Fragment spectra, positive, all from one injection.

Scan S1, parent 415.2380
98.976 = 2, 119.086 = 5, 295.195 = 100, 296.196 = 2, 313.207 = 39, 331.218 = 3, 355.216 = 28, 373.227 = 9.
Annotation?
Precursor loses C2H4O2 to 355.216. Fragments with one fitting formula: 119.086 C9H11+. Retention 138 s.

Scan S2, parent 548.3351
59.062 = 1, 125.003 = 2, 184.073 = 46 (C5H15NO4P+), 185.078 = 2, 186.081 = 1, 195.034 = 1, 451.368 = 1, 475.130 = 5, 487.224 = 1, 505.234 = 8, 531.193 = 5, 531.226 = 1, 531.383 = 2, 548.338 = 100 (precursor).
Annotation?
Best ion formula, uncertain: C27H51NO8P+. (p = 0.82). Retention 87 s.

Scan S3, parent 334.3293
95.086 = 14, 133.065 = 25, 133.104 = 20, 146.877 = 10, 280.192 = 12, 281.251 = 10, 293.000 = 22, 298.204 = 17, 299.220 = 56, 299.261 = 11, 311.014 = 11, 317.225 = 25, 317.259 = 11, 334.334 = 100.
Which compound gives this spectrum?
Fragments with one fitting formula: 95.086 C7H11+. Retention 146 s.

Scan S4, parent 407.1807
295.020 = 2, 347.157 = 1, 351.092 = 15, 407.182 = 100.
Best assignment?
Best ion formula, uncertain: C23H28NaO5+. Another ion of the same compound would help confirm this. Retention 62 s.

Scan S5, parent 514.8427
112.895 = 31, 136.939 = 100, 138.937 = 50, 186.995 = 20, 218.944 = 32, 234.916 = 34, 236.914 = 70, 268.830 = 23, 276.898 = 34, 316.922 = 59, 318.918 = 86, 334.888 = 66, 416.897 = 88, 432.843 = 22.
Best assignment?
Likely inorganic or metal-containing ion. (p = 0.80). Retention 25 s.

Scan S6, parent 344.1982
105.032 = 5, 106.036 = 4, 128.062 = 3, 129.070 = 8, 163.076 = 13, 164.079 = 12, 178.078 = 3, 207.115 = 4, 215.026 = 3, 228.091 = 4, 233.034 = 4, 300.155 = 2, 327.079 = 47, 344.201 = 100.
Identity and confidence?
Best ion formula, uncertain: C24H26NO+. Retention 64 s.

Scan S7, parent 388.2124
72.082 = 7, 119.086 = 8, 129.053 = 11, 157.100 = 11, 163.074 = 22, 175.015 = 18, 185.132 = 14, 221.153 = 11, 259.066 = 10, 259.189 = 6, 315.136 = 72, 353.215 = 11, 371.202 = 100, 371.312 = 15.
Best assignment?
Precursor loses C8H13NO5 to 185.132. Fragments with one fitting formula: 119.086 C9H11+, 72.082 C4H10N+. Retention 64 s.

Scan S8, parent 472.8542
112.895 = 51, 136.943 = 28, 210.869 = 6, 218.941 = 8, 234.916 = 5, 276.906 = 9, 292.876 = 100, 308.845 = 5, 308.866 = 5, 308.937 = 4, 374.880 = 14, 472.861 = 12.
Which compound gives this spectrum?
Likely inorganic or metal-containing ion. (p = 0.80). Retention 28 s.

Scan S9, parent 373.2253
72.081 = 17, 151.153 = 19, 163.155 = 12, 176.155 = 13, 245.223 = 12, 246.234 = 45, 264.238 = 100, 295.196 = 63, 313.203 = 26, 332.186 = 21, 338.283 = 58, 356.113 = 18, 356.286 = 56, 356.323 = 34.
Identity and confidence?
Fragments with one fitting formula: 163.155 C6H19N4O+, 72.081 C4H10N+. Retention 142 s.

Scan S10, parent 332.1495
77.040 = 1, 105.034 = 10 (C7H5O+ benzoyl), 149.059 = 100 (C9H9O2+ (*CCOC(=O)c1ccccc1)), 315.123 = 11 (C18H19O5+ loss of NH3), 332.150 = 3 (precursor).
Which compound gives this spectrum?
[M+NH4]+ of C18H18O5, probably Diethylene glycol dibenzoate, O=C(OCCOCCOC(=O)c1ccccc1)c1ccccc1. (p = 0.87). Retention 41 s.
Candidates for C18H18O5 [M+NH4]+, with the chance of each: Diethylene glycol dibenzoate, O=C(OCCOCCOC(=O)c1ccccc1)c1ccccc1 87%; other 13%

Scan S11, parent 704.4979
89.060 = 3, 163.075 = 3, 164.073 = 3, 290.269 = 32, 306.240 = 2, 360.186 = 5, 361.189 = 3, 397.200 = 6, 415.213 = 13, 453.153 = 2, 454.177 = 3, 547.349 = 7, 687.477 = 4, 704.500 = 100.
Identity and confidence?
Fragments with one fitting formula: 89.060 C4H9O2+. Retention 55 s.

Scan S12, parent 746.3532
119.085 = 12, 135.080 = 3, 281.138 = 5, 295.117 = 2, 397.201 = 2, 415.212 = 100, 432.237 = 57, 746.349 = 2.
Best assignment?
Tentative formulas, best first: C43H56NO6S2+, score 0.35. Retention 42 s.

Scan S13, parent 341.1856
99.013 = 33, 156.988 = 41, 228.089 = 100 (C13H12N2O2+•).
Which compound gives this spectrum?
Best ion formula, uncertain: C20H25N2O3+. (p = 0.64). Retention 117 s.

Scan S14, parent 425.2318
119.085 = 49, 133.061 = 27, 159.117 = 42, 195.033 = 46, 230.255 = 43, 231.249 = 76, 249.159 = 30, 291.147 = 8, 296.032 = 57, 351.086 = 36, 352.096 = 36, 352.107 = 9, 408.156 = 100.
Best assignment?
Fragments with one fitting formula: 159.117 C12H15+, 119.085 C9H11+. Retention 62 s.

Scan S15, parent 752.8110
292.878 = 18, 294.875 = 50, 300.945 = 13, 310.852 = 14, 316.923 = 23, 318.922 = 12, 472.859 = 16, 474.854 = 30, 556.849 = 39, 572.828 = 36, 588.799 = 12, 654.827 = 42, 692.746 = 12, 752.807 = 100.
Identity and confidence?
Tentative formulas, best first: C18H8BrCl2N2O22+, score 0.10. Retention 27 s.

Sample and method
Sample origin: Homo sapiens
Time: baseline
Material: serum
Method: positive mode
Clinical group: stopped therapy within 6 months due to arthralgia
Treatment: before aromatase inhibitor therapy
Data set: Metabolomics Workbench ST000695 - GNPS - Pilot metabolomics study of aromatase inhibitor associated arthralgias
